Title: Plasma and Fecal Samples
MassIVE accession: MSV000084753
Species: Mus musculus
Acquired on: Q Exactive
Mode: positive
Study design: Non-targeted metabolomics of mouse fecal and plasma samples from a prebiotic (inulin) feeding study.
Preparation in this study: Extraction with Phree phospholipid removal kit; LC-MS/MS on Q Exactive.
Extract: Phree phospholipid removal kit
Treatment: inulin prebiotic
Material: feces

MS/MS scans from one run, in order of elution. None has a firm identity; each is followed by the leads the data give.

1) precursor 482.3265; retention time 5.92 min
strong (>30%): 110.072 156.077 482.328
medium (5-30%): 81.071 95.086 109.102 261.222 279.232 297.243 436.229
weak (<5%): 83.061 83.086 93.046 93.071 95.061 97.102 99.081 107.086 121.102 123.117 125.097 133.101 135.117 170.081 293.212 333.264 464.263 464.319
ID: Small ions: 156.077 C6H10N3O2+, 109.102 C8H13+, 95.086 C7H11+, 81.071 C6H9+.

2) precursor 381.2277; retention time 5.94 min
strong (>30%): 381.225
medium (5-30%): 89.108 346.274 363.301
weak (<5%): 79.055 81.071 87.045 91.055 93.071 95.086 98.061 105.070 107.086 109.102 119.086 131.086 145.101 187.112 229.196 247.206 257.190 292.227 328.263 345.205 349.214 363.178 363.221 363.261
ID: Small ions: 145.101 C11H13+, 131.086 C10H11+, 119.086 C9H11+, 109.102 C8H13+, 107.086 C8H11+, 105.070 C8H9+, 98.061 C5H8NO+, 95.086 C7H11+, 93.071 C7H9+, 91.055 C7H7+, 89.108 C4H13N2+, 87.045 C4H7O2+, 81.071 C6H9+, 79.055 C6H7+.

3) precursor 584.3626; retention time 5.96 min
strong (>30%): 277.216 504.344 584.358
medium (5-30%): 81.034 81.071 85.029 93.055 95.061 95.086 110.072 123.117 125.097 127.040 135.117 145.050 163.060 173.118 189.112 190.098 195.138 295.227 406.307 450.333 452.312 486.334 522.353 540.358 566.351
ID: Mass differences fit H2O to 566.351. Small ions: 173.118 C9H17O3+, 135.117 C10H15+, 127.040 C6H7O3+, 125.097 C8H13O+, 123.117 C9H15+, 95.086 C7H11+, 95.061 C5H7N2+, 93.055 C3H9O3+, 85.029 C4H5O2+, 81.071 C6H9+, 81.034 C5H5O+.

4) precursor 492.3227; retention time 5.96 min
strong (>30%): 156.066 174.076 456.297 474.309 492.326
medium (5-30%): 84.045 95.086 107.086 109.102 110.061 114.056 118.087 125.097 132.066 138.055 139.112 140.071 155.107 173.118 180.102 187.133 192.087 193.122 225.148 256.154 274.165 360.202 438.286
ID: Small ions: 139.112 C9H15O+, 138.055 C7H8NO2+, 132.066 C5H10NO3+, 125.097 C8H13O+, 118.087 C5H12NO2+, 114.056 C5H8NO2+, 110.061 C6H8NO+, 109.102 C8H13+, 107.086 C8H11+, 95.086 C7H11+, 84.045 C4H6NO+. Commonly read as 84.045 (glutamate or glutamine fragment), though other structures fit.

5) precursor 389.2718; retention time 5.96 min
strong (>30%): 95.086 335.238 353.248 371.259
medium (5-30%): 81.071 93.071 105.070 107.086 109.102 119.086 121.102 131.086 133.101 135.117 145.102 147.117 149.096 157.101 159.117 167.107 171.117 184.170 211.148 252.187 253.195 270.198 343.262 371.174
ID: Small ions: 171.117 C13H15+, 159.117 C12H15+, 157.101 C12H13+, 147.117 C11H15+, 145.102 C11H13+, 135.117 C10H15+, 133.101 C10H13+, 131.086 C10H11+, 121.102 C9H13+, 119.086 C9H11+, 109.102 C8H13+, 107.086 C8H11+, 105.070 C8H9+, 95.086 C7H11+, 93.071 C7H9+, 81.071 C6H9+.

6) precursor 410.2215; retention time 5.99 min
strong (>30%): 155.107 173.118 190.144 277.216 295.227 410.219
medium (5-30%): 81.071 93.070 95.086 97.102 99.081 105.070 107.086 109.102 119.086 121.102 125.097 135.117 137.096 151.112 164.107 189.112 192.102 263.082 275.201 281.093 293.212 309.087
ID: Small ions: 173.118 C9H17O3+, 155.107 C9H15O2+, 151.112 C10H15O+, 137.096 C9H13O+, 135.117 C10H15+, 125.097 C8H13O+, 121.102 C9H13+, 119.086 C9H11+, 109.102 C8H13+, 107.086 C8H11+, 105.070 C8H9+, 99.081 C6H11O+, 97.102 C7H13+, 95.086 C7H11+, 93.070 C7H9+, 81.071 C6H9+.

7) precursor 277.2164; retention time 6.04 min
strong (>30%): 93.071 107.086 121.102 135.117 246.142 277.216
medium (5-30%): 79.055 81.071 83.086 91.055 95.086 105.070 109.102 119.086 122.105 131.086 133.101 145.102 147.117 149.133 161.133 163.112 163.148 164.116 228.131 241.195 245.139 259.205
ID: The ion is C18H29O2+.
Peaks:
- 277.216 = C18H29O2+ precursor
- 259.205 = C18H27O+ (H2O lost)
- 241.195 = C18H25+ (2 H2O lost)
- 163.148 = C12H19+ (C6H10O2 lost)
- 163.112 = C11H15O+ (C7H14O lost)
- 161.133 = C12H17+ (C6H12O2 lost)
- 149.133 = C11H17+ (C7H12O2 lost)
- 147.117 = C11H15+ (C7H14O2 lost)
- 145.102 = C11H13+ (C7H16O2 lost)
- 135.117 = C10H15+ (C8H14O2 lost)
- 133.101 = C10H13+ (C8H16O2 lost)
- 131.086 = C10H11+ (C8H18O2 lost)
- 121.102 = C9H13+ (C9H16O2 lost)
- 119.086 = C9H11+ (C9H18O2 lost)
- 109.102 = C8H13+ (C10H16O2 lost)
- 107.086 = C8H11+ (C10H18O2 lost)
- 105.070 = C8H9+ (C10H20O2 lost)
- 95.086 = C7H11+ (C11H18O2 lost)
- 93.071 = C7H9+ (C11H20O2 lost)
- 91.055 = C7H7+ (C11H22O2 lost)
- 83.086 = C6H11+ (C12H18O2 lost)
- 81.071 = C6H9+ (C12H20O2 lost)
- 79.055 = C6H7+ (C12H22O2 lost)

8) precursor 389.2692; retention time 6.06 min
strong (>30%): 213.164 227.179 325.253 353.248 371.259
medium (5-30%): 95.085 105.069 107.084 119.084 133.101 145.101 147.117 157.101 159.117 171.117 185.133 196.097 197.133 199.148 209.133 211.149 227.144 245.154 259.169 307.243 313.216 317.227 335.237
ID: The ion is C24H37O4+. Likely class: Steroids and steroid derivatives. This scan alone may not settle the call.
Peaks:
- 371.259 = C24H35O3+ (H2O lost)
- 353.248 = C24H33O2+ (2 H2O lost)
- 335.237 = C24H31O+ (3 H2O lost)
- 325.253 = C23H33O+ (CH2O2 + H2O lost)
- 317.227 = C24H29+ (H8O4 lost)
- 313.216 = C21H29O2+ (C3H8O2 lost)
- 307.243 = C23H31+ (CH6O4 lost)
- 259.169 = C17H23O2+ (C7H14O2 lost)
- 245.154 = C16H21O2+ (C8H16O2 lost)
- 227.179 = C17H23+ (C7H14O4 lost)
- 227.144 = C16H19O+ (C8H18O3 lost)
- 213.164 = C16H21+ (C8H16O4 lost)
- 211.149 = C16H19+ (C8H18O4 lost)
- 209.133 = C16H17+ (C8H20O4 lost)
- 199.148 = C15H19+ (C9H18O4 lost)
- 197.133 = C15H17+ (C9H20O4 lost)
- 185.133 = C14H17+
- 171.117 = C13H15+
- 159.117 = C12H15+
- 157.101 = C12H13+
- 147.117 = C11H15+
- 145.101 = C11H13+
- 133.101 = C10H13+

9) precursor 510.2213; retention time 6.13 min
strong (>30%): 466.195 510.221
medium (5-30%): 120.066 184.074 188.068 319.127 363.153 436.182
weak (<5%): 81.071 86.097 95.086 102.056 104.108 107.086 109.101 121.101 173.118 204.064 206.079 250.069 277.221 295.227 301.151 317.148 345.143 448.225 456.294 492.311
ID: Small ions: 120.066 C4H10NO3+, 104.108 C5H14NO+, 86.097 C5H12N+.

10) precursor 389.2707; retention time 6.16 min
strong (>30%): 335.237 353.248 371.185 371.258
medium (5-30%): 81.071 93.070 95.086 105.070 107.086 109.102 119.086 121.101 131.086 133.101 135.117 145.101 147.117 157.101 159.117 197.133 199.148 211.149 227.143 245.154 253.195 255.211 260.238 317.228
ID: Small ions: 159.117 C12H15+, 157.101 C12H13+, 147.117 C11H15+, 145.101 C11H13+, 135.117 C10H15+, 133.101 C10H13+, 131.086 C10H11+, 121.101 C9H13+, 119.086 C9H11+, 109.102 C8H13+, 107.086 C8H11+, 105.070 C8H9+, 95.086 C7H11+, 93.070 C7H9+, 81.071 C6H9+.

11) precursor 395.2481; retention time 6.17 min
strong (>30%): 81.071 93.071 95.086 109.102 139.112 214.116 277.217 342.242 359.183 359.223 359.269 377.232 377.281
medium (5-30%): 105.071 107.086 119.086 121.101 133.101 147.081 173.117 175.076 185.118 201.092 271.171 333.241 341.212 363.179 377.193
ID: Small ions: 133.101 C10H13+, 121.101 C9H13+, 119.086 C9H11+, 109.102 C8H13+, 107.086 C8H11+, 105.071 C8H9+, 95.086 C7H11+, 93.071 C7H9+, 81.071 C6H9+.

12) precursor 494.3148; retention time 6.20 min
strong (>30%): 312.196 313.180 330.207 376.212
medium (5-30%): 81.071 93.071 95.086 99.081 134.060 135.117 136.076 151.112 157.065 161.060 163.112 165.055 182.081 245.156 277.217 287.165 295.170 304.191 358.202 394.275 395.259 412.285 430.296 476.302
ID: Likely formula C27H43NO7 ([M+H]+, ion C27H44NO7+).
Peaks:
- 476.302 = C27H42NO6+ (H2O lost)
- 430.296 = C26H40NO4+ (CH2O2 + H2O lost)
- 412.285 = C26H38NO3+ (CH6O4 lost)
- 395.259 = C26H35O3+ (CH9NO4 lost)
- 394.275 = C26H36NO2+ (CH8O5 lost)
- 376.212 = C21H30NO5+ (C6H14O2 lost)
- 330.207 = C20H28NO3+ (C7H16O4 lost)
- 304.191 = C18H26NO3+ (C9H18O4 lost)
- 287.165 = C18H23O3+
- 277.217 = C18H29O2+
- 182.081 = C9H12NO3+
- 165.055 = C9H9O3+
- 163.112 = C11H15O+
- 161.060 = C10H9O2+
- 157.065 = C11H9O+
- 151.112 = C10H15O+
- 136.076 = C8H10NO+
- 135.117 = C10H15+
- 134.060 = C8H8NO+
- 99.081 = C6H11O+
- 95.086 = C7H11+
- 93.071 = C7H9+
- 81.071 = C6H9+

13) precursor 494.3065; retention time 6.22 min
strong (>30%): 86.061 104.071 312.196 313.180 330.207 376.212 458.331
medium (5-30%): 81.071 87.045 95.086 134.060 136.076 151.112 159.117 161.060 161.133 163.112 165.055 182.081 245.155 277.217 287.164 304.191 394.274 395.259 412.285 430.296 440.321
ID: Mass differences fit HCl to 458.331. Small ions: 161.133 C12H17+, 159.117 C12H15+, 151.112 C10H15O+, 104.071 C4H10NO2+, 95.086 C7H11+, 87.045 C4H7O2+, 86.061 C4H8NO+, 81.071 C6H9+.

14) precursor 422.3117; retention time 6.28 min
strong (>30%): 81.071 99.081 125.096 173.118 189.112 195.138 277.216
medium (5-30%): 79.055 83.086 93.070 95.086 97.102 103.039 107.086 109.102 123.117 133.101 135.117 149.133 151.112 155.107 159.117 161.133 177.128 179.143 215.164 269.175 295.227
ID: Likely the lipid MG 18:1;O3 (C21H40O7, [M+NH4]+).
Peaks:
- 295.227 = C18H31O3+ (C3H13NO4 lost)
- 277.216 = C18H29O2+ (C3H15NO5 lost)
- 215.164 = C12H23O3+
- 195.138 = C12H19O2+
- 189.112 = C9H17O4+
- 179.143 = C12H19O+
- 177.128 = C12H17O+
- 173.118 = C9H17O3+
- 161.133 = C12H17+
- 159.117 = C12H15+
- 155.107 = C9H15O2+
- 151.112 = C10H15O+
- 149.133 = C11H17+
- 135.117 = C10H15+
- 133.101 = C10H13+
- 125.096 = C8H13O+
- 123.117 = C9H15+
- 109.102 = C8H13+
- 107.086 = C8H11+
- 103.039 = C4H7O3+
- 99.081 = C6H11O+
- 97.102 = C7H13+
- 95.086 = C7H11+
- 93.070 = C7H9+
- 83.086 = C6H11+
- 81.071 = C6H9+
- 79.055 = C6H7+

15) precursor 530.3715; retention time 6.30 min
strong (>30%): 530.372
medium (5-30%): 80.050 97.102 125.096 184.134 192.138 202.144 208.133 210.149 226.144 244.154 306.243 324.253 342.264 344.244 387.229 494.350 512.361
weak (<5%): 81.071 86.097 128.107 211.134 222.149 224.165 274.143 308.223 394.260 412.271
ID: Formula candidates: C28H52NO8+ (score 0.60, explains 92%). Top candidate: [M+H]+ of C28H51NO8. Under C28H52NO8+: fragment formulas: 512.361 C28H50NO7+, 494.350 C28H48NO6+, 412.271 C22H38NO6+, 344.244 C18H34NO5+, 342.264 C19H36NO4+, 324.253 C19H34NO3+, 308.223 C18H30NO3+, 306.243 C19H32NO2+, 274.143 C16H20NO3+, 244.154 C12H22NO4+, 226.144 C12H20NO3+, 224.165 C13H22NO2+, 222.149 C13H20NO2+, 211.134 C12H19O3+, 210.149 C12H20NO2+, 208.133 C12H18NO2+, 202.144 C10H20NO3+, 192.138 C12H18NO+, 184.134 C10H18NO2+, 128.107 C7H14NO+, 125.096 C8H13O+, 97.102 C7H13+, 86.097 C5H12N+, 81.071 C6H9+, 80.050 C5H6N+. Mass differences fit H2O to 512.361, 2 H2O to 494.350.
